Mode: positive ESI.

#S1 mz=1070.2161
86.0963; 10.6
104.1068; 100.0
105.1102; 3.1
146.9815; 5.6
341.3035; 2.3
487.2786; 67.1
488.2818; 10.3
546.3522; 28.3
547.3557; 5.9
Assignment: By mass alone: 104.1068 C5H14NO+, 86.0963 C5H12N+. Often a marker: 104.1068 (choline); isomers are possible. The spectrum may be mixed. Elutes at 7.5 min. CE 27.5.

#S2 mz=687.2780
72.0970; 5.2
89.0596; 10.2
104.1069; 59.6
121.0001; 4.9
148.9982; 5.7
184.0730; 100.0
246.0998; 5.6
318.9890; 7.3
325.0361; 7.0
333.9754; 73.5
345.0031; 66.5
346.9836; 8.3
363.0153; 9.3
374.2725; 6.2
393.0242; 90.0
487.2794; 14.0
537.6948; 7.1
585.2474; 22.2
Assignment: By mass alone: 104.1069 C5H14NO+, 89.0596 C4H9O2+. Often a marker: 104.1069 (choline); isomers are possible. Elutes at 7.5 min. CE 27.5.

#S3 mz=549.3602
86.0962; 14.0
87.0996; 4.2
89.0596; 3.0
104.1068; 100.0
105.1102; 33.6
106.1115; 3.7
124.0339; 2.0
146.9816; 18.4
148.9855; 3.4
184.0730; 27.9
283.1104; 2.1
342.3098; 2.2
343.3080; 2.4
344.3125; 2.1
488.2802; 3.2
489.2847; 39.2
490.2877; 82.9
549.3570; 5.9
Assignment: Losses from the precursor: C3H9N to 490.2877. By mass alone: 104.1068 C5H14NO+, 86.0962 C5H12N+. Often a marker: 104.1068 (choline); isomers are possible. Elutes at 7.5 min. CE 27.5.

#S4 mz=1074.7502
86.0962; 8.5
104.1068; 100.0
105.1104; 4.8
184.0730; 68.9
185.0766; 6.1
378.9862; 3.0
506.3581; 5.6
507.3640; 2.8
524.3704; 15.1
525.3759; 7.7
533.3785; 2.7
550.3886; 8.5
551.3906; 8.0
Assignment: By mass alone: 104.1068 C5H14NO+, 86.0962 C5H12N+. Often a marker: 104.1068 (choline); isomers are possible. The spectrum may be mixed. Elutes at 7.6 min. CE 27.5.

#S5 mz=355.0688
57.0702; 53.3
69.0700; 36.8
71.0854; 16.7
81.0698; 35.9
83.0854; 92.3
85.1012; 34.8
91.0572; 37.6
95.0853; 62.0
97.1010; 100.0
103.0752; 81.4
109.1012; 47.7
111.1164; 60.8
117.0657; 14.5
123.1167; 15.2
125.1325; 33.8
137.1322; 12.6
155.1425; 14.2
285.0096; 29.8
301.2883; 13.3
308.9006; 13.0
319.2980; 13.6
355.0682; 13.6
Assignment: By mass alone: 137.1322 C10H17+, 125.1325 C9H17+, 123.1167 C9H15+, 117.0657 C4H9N2O2+, 111.1164 C8H15+, 109.1012 C8H13+, 103.0752 C5H11O2+, 97.1010 C7H13+, 95.0853 C7H11+, 85.1012 C6H13+, 83.0854 C6H11+, 81.0698 C6H9+, 71.0854 C5H11+, 69.0700 C5H9+, 57.0702 C4H9+. Elutes at 7.5 min. CE 27.5.

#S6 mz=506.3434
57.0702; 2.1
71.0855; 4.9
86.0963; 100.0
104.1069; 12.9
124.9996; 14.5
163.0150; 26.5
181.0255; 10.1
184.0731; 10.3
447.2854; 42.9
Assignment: By mass alone: 104.1069 C5H14NO+, 86.0963 C5H12N+. The spectrum may be mixed. Elutes at 7.5 min. CE 27.5.

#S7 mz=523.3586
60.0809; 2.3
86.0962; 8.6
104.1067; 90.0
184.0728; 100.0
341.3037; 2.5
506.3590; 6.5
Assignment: The ion is C26H53NO7P+. Class: Glycerophospholipids. The selected precursor is its M+1 isotope peak. Estimated probability 0.93. Elutes at 7.5 min. CE 27.5.

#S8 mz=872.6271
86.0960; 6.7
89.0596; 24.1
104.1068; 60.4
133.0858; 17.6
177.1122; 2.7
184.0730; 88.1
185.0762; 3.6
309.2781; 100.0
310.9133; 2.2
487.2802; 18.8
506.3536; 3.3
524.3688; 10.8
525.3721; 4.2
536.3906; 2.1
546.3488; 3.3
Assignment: By mass alone: 133.0858 C6H13O3+, 104.1068 C5H14NO+, 89.0596 C4H9O2+, 86.0960 C5H12N+. Often a marker: 133.0858 (polyethylene glycol unit), 104.1068 (choline), 89.0596 (polyethylene glycol unit); isomers are possible. Elutes at 7.5 min. CE 27.5.

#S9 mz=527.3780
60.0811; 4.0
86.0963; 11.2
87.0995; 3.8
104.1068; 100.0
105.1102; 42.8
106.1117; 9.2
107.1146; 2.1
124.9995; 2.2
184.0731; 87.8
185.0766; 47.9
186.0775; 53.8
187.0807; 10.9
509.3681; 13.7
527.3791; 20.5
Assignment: Losses from the precursor: H2O to 509.3681. By mass alone: 104.1068 C5H14NO+, 86.0963 C5H12N+. Often a marker: 104.1068 (choline); isomers are possible. Elutes at 7.5 min. CE 27.5.

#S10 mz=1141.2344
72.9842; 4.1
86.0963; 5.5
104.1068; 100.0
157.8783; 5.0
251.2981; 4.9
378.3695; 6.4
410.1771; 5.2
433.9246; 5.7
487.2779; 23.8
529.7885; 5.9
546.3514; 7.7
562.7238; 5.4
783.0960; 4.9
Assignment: By mass alone: 104.1068 C5H14NO+, 86.0963 C5H12N+. Often a marker: 104.1068 (choline); isomers are possible. Elutes at 7.5 min. CE 27.5.

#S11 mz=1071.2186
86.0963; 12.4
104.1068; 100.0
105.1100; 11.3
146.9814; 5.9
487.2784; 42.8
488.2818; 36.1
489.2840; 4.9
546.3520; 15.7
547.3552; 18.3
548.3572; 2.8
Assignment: By mass alone: 104.1068 C5H14NO+, 86.0963 C5H12N+. Often a marker: 104.1068 (choline); isomers are possible. The spectrum may be mixed. Elutes at 7.5 min. CE 27.5.

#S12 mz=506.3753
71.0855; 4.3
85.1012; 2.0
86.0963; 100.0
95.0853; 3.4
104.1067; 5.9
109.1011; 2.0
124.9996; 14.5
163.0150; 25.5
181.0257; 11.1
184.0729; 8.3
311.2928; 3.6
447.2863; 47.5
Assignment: By mass alone: 104.1067 C5H14NO+, 86.0963 C5H12N+. The spectrum may be mixed. Elutes at 7.5 min. CE 27.5.

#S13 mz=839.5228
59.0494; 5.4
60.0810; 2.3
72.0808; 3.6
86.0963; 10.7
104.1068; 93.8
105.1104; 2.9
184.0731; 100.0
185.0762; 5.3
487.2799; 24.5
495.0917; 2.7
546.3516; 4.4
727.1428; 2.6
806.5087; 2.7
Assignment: By mass alone: 104.1068 C5H14NO+, 86.0963 C5H12N+, 59.0494 C3H7O+. Often a marker: 104.1068 (choline); isomers are possible. Elutes at 7.5 min. CE 27.5.

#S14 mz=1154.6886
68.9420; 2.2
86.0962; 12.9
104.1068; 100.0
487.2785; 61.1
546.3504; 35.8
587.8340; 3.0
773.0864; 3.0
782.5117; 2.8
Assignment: By mass alone: 104.1068 C5H14NO+, 86.0962 C5H12N+. Often a marker: 104.1068 (choline); isomers are possible. Elutes at 7.6 min. CE 27.5.

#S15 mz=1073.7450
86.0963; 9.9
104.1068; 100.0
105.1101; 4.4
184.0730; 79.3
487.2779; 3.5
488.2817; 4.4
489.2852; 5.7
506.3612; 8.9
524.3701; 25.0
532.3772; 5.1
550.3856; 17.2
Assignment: By mass alone: 104.1068 C5H14NO+, 86.0963 C5H12N+. Often a marker: 104.1068 (choline); isomers are possible. Elutes at 7.5 min. CE 27.5.

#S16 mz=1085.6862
86.0963; 11.5 (C5H12N+)
104.1068; 100.0 (C5H14NO+)
503.2520; 32.3
562.3253; 29.7
Assignment: Tentative composition C52H108KN2O14P2+. This ion alone may not settle the call. Estimated probability 0.79. Elutes at 7.5 min. CE 27.5.

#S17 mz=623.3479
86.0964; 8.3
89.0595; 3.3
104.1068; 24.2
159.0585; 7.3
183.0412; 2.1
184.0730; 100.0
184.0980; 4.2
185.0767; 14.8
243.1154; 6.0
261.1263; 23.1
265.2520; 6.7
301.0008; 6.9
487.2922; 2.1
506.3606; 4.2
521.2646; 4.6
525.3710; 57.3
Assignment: Losses from the precursor: H3PO4 to 525.3710. By mass alone: 104.1068 C5H14NO+, 86.0964 C5H12N+. Often a marker: 104.1068 (choline); isomers are possible. Elutes at 7.6 min. CE 27.5.

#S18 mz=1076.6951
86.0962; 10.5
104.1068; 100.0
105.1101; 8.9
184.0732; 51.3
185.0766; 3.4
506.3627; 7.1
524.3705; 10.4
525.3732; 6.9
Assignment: By mass alone: 104.1068 C5H14NO+, 86.0962 C5H12N+. Often a marker: 104.1068 (choline); isomers are possible. The spectrum may be mixed. Elutes at 7.5 min. CE 27.5.

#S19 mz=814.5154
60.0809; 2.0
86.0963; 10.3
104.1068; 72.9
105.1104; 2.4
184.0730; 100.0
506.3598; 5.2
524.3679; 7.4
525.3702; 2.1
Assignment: By mass alone: 104.1068 C5H14NO+, 86.0963 C5H12N+. Often a marker: 104.1068 (choline); isomers are possible. Elutes at 7.5 min. CE 27.5.

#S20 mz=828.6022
87.0440; 2.1
89.0596; 27.8 (C4H9O2+)
104.1069; 5.0
133.0857; 14.6 (C6H13O3+)
177.1122; 3.6
184.0726; 8.4
309.2780; 100.0 (C20H37O2+)
310.2820; 2.7
Assignment: [M+NH4]+ of C42H82O14; a weak lead is CCCCCCCCC=CCCCCCCCC(=O)OCCOCCOCCOCCOCCOCCOCCOCCOCCOCCOCCOCCO or something close to it. Estimated probability 0.67. Elutes at 7.5 min. CE 27.5.
Ranked candidates for C42H82O14 [M+NH4]+: 67% CCCCCCCCC=CCCCCCCCC(=O)OCCOCCOCCOCCOCCOCCOCCOCCOCCOCCOCCOCCO; 33% something else

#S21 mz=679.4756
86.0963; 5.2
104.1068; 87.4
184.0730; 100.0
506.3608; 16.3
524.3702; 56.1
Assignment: By mass alone: 104.1068 C5H14NO+, 86.0963 C5H12N+. Often a marker: 104.1068 (choline); isomers are possible. Elutes at 7.5 min. CE 27.5.

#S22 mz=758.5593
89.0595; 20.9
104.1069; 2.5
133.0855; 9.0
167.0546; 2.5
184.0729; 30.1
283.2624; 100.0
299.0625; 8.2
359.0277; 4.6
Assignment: By mass alone: 133.0855 C6H13O3+, 89.0595 C4H9O2+. Often a marker: 89.0595 (polyethylene glycol unit); isomers are possible. Elutes at 7.5 min. CE 27.5.

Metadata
MS platform: Thermo Q Exactive Orbitrap
Run type: pooled QC
Method: positive mode
Run details: genotype: WT; material: Heart; treatment: Control Diet; sample source: Heart
Project: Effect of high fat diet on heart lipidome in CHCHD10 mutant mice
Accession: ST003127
